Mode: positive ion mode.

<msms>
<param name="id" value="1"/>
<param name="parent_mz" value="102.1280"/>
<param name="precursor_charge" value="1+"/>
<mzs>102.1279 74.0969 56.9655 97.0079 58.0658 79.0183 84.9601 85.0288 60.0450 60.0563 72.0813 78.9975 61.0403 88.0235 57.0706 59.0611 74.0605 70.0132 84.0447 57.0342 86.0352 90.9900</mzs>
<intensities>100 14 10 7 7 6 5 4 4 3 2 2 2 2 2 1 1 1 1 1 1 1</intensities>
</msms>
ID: Neutral losses: C2H4 to 74.0969, C2H7N to 57.0706. tR 86 s.

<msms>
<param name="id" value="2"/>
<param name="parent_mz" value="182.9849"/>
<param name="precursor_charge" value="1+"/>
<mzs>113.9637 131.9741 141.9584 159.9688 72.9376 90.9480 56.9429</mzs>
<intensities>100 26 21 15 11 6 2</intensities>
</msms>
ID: Likely inorganic or metal-containing ion. tR 87 s.

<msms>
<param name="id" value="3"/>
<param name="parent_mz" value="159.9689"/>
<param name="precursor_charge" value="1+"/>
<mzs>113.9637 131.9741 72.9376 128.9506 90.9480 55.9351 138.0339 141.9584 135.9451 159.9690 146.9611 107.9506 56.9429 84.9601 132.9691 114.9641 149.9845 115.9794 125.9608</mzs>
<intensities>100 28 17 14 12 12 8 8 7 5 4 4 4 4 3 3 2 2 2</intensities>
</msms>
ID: Likely inorganic or metal-containing ion. tR 87 s.

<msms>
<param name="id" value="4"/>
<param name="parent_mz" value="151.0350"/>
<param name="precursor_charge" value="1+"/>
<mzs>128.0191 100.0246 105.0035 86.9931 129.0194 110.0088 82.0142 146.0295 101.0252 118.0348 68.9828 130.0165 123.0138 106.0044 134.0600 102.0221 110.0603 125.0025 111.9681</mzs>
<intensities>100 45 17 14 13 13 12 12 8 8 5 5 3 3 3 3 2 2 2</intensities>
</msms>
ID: Likely magnesium adduct ion: MgC5H7N2O2+. tR 88 s.

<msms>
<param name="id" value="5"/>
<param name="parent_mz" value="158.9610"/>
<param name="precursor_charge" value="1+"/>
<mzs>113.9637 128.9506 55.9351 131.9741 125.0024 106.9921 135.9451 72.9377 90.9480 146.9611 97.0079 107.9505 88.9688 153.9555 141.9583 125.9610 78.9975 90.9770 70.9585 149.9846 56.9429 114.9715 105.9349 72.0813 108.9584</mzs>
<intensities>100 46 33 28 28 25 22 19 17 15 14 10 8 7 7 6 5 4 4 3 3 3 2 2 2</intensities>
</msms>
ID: Likely inorganic or metal-containing ion. tR 89 s.

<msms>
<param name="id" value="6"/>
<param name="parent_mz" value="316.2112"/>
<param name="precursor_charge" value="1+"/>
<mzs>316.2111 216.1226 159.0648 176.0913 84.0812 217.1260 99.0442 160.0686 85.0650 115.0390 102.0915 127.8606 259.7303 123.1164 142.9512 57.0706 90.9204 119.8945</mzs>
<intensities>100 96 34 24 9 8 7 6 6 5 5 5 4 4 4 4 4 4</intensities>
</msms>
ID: Tentatively COC(=O)CCC(=O)OCCN1C(C)(C)CC(O)CC1(C)C (C16H29NO5, [M+H]+). tR 90 s.
Ranked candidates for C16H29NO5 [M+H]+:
  COC(=O)CCC(=O)OCCN1C(C)(C)CC(O)CC1(C)C 0.64
  C=C(CC(=O)OC)OOCCN1C(C)(C)CC(O)CC1(C)C 0.06
  COC(=O)CCC(=O)OCCN1C(C)(C)CCC(O)C1(C)C 0.03
  something else 0.27
Annotated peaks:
  m/z 84.0812 C5H10N+
  m/z 85.0650 C5H9O+
  m/z 99.0442 C5H7O2+
  m/z 102.0915 C5H12NO+
  m/z 115.0390 C5H7O3+
  m/z 159.0648 C7H11O4+
  m/z 176.0913 C7H14NO4+
  m/z 216.1226 C10H18NO4+
  m/z 316.2111 C16H30NO5+ precursor

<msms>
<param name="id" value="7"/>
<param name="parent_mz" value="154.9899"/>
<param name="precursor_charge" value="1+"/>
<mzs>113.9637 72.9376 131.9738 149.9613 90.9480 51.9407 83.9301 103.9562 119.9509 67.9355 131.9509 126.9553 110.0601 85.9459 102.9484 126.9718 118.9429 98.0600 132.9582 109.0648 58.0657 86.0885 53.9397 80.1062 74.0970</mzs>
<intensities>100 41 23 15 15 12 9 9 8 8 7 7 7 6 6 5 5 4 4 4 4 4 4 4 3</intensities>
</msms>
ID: Likely inorganic or metal-containing ion. tR 95 s.

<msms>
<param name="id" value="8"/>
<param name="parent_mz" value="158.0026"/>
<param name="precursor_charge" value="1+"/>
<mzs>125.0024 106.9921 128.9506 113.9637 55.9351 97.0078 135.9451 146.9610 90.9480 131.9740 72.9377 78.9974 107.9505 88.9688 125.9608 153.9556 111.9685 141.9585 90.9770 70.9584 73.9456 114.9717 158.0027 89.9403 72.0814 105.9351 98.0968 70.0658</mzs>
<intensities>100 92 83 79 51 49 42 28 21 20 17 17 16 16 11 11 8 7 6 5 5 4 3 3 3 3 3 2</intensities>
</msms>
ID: Likely iron adduct ion: FeC5H10O2+. A better scan would help confirm this. tR 95 s.

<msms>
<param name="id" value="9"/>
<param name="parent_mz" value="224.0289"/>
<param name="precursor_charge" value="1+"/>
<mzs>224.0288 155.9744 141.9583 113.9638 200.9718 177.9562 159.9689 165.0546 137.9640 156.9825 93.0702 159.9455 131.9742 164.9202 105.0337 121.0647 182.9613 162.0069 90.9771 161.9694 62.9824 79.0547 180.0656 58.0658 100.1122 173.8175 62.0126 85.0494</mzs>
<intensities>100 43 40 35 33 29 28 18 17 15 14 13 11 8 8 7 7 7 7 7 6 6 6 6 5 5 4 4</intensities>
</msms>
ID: Likely inorganic or metal-containing ion. tR 95 s.

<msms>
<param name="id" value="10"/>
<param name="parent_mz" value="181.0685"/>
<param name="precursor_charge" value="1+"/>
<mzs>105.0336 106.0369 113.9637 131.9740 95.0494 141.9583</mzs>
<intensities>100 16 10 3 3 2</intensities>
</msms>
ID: Ion formula C9H10NO3+; adduct and structure open. What was isolated is the M+1 isotope of that ion. tR 102 s.

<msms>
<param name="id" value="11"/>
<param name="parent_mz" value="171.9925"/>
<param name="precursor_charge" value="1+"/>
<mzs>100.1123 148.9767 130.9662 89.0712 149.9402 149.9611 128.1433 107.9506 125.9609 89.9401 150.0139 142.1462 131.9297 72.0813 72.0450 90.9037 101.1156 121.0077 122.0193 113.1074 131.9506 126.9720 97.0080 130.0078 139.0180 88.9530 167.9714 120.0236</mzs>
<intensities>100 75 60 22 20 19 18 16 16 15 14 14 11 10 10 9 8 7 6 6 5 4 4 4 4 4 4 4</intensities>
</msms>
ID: Likely inorganic or metal-containing ion. tR 102 s.

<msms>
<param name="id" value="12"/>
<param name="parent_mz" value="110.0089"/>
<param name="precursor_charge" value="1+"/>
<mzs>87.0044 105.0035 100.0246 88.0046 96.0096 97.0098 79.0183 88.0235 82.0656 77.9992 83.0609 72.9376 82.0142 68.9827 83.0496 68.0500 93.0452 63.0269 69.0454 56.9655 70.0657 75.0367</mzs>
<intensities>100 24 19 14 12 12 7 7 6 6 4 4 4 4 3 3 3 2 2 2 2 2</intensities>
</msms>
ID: Likely magnesium adduct ion: MgC3H4NO2+. tR 103 s.

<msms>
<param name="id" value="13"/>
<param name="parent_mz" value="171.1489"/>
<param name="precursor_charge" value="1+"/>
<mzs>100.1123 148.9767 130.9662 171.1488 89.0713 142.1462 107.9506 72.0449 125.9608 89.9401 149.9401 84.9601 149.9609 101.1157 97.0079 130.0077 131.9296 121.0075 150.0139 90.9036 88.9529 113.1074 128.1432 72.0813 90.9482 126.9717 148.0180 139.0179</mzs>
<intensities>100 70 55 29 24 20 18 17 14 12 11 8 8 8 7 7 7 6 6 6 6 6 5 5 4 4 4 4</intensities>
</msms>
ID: Likely formula C9H18N2O ([M+H]+, ion C9H19N2O+). tR 105 s.

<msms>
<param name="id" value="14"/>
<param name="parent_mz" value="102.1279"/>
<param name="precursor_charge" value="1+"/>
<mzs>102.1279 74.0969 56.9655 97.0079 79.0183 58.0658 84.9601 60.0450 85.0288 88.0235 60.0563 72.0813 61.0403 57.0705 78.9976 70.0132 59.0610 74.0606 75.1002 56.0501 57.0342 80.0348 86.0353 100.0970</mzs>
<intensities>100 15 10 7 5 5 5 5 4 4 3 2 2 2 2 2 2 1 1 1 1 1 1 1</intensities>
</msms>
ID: Tentatively Triethylamine, CCN(CC)CC (C6H15N, [M+H]+). tR 106 s.

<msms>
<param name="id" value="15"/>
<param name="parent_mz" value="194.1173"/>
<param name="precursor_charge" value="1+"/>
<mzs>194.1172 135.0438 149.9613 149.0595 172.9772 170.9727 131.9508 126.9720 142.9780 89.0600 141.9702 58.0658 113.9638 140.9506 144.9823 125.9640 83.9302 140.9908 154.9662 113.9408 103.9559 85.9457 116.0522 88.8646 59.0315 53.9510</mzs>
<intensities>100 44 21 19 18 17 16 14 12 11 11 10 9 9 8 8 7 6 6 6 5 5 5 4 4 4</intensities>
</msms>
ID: Ion formula C11H16NO2+; adduct and structure open. A better scan would help confirm this. tR 107 s.

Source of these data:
Source: Homo sapiens
Instrument: Q Exactive
Study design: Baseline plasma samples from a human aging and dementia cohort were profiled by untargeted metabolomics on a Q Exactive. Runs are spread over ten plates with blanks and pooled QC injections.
Material: blood plasma
Study: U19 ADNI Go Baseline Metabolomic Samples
